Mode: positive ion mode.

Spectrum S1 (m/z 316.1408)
303.170 16
240.055 18
222.048 10
204.030 5
180.101 48
150.062 14
149.057 100
124.077 10 C7H10NO+ (loss of C8H8N4O2)
115.999 6
105.030 15 C2H5N2O3+
Assignment: Ion formula probably C15H18N5O3+. Elutes at 4.6 min.

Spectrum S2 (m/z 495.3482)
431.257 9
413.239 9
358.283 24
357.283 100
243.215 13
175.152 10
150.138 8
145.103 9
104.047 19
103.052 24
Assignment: Ion formula probably C30H48NaO4+. A better scan would help confirm this. Some main peaks are unassigned, so the spectrum may be mixed. Elutes at 5.2 min.

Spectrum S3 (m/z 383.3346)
383.334 100 precursor
366.327 10
365.323 22 C27H41+ (loss of H2O)
215.183 10
203.181 10
163.148 8 C12H19+
147.116 7 C11H15+
135.118 9 C10H15+
127.113 23 C8H15O+
119.086 7 C9H11+
Assignment: The ion is C27H43O+. A better scan would help confirm this. Elutes at 5.3 min.
Candidates, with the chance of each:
- 7-dehydrodesmosterol, CC(C)=CCCC(C)C1CCC2C3=CC=C4CC(O)CCC4(C)C3CCC21C as [M+H]+, p=0.17
- alfacalcidol, C=C1C(=CC=C2CCCC3(C)C2CCC3C(C)CCCC(C)C)CC(O)CC1O as [M+H-H2O]+, p=0.03
- 24-oxocholesterol (LMST01010133), CC(C)C(=O)CCC(C)C1CCC2C3CC=C4CC(O)CCC4(C)C3CCC12C as [M+H-H2O]+, p=0.03
- something else, p=0.77

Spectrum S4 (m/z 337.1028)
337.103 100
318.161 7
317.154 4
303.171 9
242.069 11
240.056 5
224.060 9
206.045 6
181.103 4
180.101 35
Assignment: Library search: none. Tentative formulas, best first: C15H17N2O7+, score 0.33. Elutes at 4.7 min.

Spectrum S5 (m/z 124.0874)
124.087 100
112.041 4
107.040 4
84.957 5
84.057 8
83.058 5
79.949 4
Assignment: Ion formula probably C6H10N3+. Elutes at 4.9 min.

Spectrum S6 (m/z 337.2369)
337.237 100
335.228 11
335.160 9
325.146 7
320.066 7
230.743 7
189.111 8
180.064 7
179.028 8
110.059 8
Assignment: Ion formula probably C20H33O4+. A better scan would help confirm this. Elutes at 5.1 min.

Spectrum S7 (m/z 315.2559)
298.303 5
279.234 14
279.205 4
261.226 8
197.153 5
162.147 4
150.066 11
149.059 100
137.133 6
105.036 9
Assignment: Ion formula probably C18H35O4+. A better scan would help confirm this. Elutes at 5.1 min.

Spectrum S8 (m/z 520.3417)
520.347 43
517.339 8
185.075 12
184.074 100 C5H15NO4P+
125.001 10 C2H6O4P+
Assignment: A weak lead: LPC 18:2, C26H50NO7P, [M+H]+. Elutes at 5.7 min.

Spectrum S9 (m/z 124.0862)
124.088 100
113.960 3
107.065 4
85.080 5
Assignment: The ion is C6H10N3+. A better scan would help confirm this. Elutes at 5.8 min.

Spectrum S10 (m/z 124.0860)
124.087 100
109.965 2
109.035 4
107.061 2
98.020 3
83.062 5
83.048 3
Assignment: The ion is C6H10N3+. A better scan would help confirm this. Elutes at 4.9 min.

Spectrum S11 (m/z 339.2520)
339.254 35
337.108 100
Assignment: Ion formula probably C18H36NaO4+. A better scan would help confirm this. Some main peaks are unassigned, so the spectrum may be mixed. Elutes at 5.3 min.

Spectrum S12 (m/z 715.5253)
494.999 11
234.179 10
233.177 33
175.133 33 C9H19O3+
172.949 16
146.088 10
140.069 17
118.096 13
117.091 100 C6H13O2+
115.079 12
Assignment: [M+H]+ of C36H74O13; a weak lead is PPG (12), CC(O)COC(C)COC(C)COC(C)COC(C)COC(C)COC(C)COC(C)COC(C)COC(C)COC(C)COC(C)CO or something close to it. Elutes at 5.4 min.
Candidates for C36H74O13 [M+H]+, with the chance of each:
- PPG (12), CC(O)COC(C)COC(C)COC(C)COC(C)COC(C)COC(C)COC(C)COC(C)COC(C)COC(C)COC(C)CO, p=0.45
- something else, p=0.55

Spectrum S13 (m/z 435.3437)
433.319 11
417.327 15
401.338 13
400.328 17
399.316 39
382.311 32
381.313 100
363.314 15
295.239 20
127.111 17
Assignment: The ion is C27H47O4+. A better scan would help confirm this. Elutes at 4.6 min.

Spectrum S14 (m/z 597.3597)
597.360 11 precursor
595.345 13
470.261 6
306.188 7
305.184 41
304.172 11
303.169 46
181.104 13
180.101 100 C10H14NO2+
Assignment: Tentatively Stercobilinogen, CCC1C(=O)NC(Cc2[nH]c(Cc3[nH]c(CC4NC(=O)C(C)C4CC)c(C)c3CCC(=O)O)c(CCC(=O)O)c2C)C1C (C33H48N4O6, [M+H]+). Class: Tetrapyrroles and derivatives. Elutes at 4.7 min.
Candidates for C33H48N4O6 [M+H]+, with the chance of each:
- Stercobilinogen, CCC1C(=O)NC(Cc2[nH]c(Cc3[nH]c(CC4NC(=O)C(C)C4CC)c(C)c3CCC(=O)O)c(CCC(=O)O)c2C)C1C, p=0.55
- something else, p=0.45

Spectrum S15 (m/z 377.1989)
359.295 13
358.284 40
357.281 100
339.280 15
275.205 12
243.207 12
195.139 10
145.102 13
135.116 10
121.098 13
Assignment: Ion formula probably C25H26N2Na+. This ion alone may not settle the call. Some main peaks are unassigned, so the spectrum may be mixed. Elutes at 5.3 min.

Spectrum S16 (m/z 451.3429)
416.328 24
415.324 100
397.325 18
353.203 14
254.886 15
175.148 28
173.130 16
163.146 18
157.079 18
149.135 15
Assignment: Ion formula probably C27H47O5+. Some main peaks are unassigned, so the spectrum may be mixed. Elutes at 5.1 min.

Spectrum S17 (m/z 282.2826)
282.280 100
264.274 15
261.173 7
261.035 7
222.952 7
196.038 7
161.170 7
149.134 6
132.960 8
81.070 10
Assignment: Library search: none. No formula scored well. Small ions: 81.070 C6H9+. Elutes at 5.5 min.

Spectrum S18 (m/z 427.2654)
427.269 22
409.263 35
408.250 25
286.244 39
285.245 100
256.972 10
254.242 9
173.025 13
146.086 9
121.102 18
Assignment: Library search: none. No formula scored well. Precursor loses C2H8NO4P to 286.244. Small ions: 121.102 C9H13+. Elutes at 5.3 min.

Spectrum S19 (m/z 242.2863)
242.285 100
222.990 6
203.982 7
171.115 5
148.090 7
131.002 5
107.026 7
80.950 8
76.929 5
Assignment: Ion formula probably C16H36N+. A better scan would help confirm this. Elutes at 5.9 min.

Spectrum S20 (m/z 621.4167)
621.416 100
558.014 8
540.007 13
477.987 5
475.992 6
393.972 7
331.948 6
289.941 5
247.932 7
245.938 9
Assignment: The ion is C30H62NaO11+. This ion alone may not settle the call. Elutes at 4.8 min.

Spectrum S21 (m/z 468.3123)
468.313 100 precursor
413.178 6
337.108 11
289.167 7
258.112 7 C8H21NO6P+
218.032 5
185.077 6
184.074 62
125.000 13 C2H6O4P+
104.108 18 C5H14NO+
Assignment: Ion formula probably C22H47NO7P+. Class: Glycerophospholipids. Elutes at 5.4 min.

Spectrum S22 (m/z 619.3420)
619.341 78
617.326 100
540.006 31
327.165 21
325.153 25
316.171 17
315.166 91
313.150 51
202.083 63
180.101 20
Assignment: Ion formula probably C33H48N4NaO6+. Elutes at 4.7 min.

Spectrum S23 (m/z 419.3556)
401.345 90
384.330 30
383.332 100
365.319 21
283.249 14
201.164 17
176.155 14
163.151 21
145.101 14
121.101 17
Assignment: Ion formula probably C27H47O3+. Elutes at 5.2 min.

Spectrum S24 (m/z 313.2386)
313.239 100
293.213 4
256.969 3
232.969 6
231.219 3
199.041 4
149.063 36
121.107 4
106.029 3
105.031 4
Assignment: Ion formula probably C18H33O4+. A better scan would help confirm this. Elutes at 5.5 min.

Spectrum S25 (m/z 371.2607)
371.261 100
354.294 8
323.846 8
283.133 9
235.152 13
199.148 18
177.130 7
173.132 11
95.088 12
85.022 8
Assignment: Ion formula probably C24H35O3+. A better scan would help confirm this. Elutes at 5.7 min.

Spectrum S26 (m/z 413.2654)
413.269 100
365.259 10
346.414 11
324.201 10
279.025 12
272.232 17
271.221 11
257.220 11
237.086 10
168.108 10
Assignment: Ion formula probably C24H38NaO4+. A better scan would help confirm this. Elutes at 5.0 min.

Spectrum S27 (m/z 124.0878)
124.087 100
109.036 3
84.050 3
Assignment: Ion formula probably C6H10N3+. A better scan would help confirm this. Elutes at 5.6 min.

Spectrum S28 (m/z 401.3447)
401.345 17 precursor
384.339 12
383.334 100 C27H43O+ (loss of H2O)
365.324 14
201.168 7
189.163 7 C14H21+
175.146 7
161.133 8 C12H17+
127.113 16 C8H15O+
119.084 10
Assignment: Ion formula probably C27H45O2+. Elutes at 5.3 min.

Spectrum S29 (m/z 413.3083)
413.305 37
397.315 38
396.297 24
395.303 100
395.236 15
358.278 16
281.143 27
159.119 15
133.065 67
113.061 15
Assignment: The ion is C27H41O3+. A better scan would help confirm this. Some main peaks are unassigned, so the spectrum may be mixed. Elutes at 5.4 min.

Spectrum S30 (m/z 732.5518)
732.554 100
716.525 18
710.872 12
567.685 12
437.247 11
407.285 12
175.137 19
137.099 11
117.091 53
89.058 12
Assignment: Ion formula probably C36H78NO13+. A better scan would help confirm this. Elutes at 5.4 min.

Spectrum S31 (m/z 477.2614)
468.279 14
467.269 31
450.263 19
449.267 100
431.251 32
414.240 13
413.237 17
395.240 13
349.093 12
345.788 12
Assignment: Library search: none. No formula scored well. Precursor loses CO to 449.267. Elutes at 5.2 min.

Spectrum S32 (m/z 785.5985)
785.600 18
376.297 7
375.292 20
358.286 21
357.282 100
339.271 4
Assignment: The ion is C48H81O8+. Some main peaks are unassigned, so the spectrum may be mixed. Elutes at 5.3 min.

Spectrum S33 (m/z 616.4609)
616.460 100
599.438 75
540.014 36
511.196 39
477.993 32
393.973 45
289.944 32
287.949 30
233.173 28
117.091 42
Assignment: The ion is C30H66NO11+. A better scan would help confirm this. Some main peaks are unassigned, so the spectrum may be mixed. Elutes at 4.9 min.

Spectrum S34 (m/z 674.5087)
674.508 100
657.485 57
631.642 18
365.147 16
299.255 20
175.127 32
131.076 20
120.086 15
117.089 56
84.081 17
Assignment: Ion formula probably C33H72NO12+. A better scan would help confirm this. Some main peaks are unassigned, so the spectrum may be mixed. Elutes at 5.1 min.

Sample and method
Source: Homo sapiens
MS platform: impact
Study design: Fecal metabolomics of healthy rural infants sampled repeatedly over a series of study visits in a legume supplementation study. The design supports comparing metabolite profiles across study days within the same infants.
Material: feces
Clinical group: healthy
Method: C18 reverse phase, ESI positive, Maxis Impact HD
Extract: ethanol-water (9:1)
Time: day 18
Project: Malawi Legume Study
